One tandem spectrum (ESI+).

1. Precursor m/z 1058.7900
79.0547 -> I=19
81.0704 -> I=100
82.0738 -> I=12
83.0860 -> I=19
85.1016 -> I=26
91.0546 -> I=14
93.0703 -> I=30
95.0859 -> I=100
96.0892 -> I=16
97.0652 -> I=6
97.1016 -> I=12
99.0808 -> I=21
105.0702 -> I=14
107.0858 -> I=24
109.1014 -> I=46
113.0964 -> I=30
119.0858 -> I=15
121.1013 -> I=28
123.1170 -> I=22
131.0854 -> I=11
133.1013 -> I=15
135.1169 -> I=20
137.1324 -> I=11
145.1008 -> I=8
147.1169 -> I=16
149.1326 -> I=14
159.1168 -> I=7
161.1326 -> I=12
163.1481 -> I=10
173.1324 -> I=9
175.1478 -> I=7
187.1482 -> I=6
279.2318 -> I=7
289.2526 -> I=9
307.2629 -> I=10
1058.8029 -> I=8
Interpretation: Fragments with one fitting formula: 173.1324 C13H17+, 163.1481 C12H19+, 161.1326 C12H17+, 159.1168 C12H15+, 149.1326 C11H17+, 147.1169 C11H15+, 137.1324 C10H17+, 133.1013 C10H13+, 131.0854 C10H11+, 119.0858 C9H11+, 113.0964 C7H13O+, 109.1014 C8H13+, 107.0858 C8H11+, 105.0702 C8H9+, 99.0808 C6H11O+, 97.1016 C7H13+, 97.0652 C6H9O+, 95.0859 C7H11+, 93.0703 C7H9+, 91.0546 C7H7+, 85.1016 C6H13+, 83.0860 C6H11+, 81.0704 C6H9+, 79.0547 C6H7+. No formula scored well. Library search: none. Elutes at 560 s.

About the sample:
Species: Euphorbiaceae
Instrument: Q-Exactive Plus
Preparation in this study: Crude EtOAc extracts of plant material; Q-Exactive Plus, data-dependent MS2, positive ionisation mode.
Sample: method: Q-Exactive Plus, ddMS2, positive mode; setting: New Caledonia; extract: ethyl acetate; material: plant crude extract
Study: New Caledonian Euphorbiaceae part1
MassIVE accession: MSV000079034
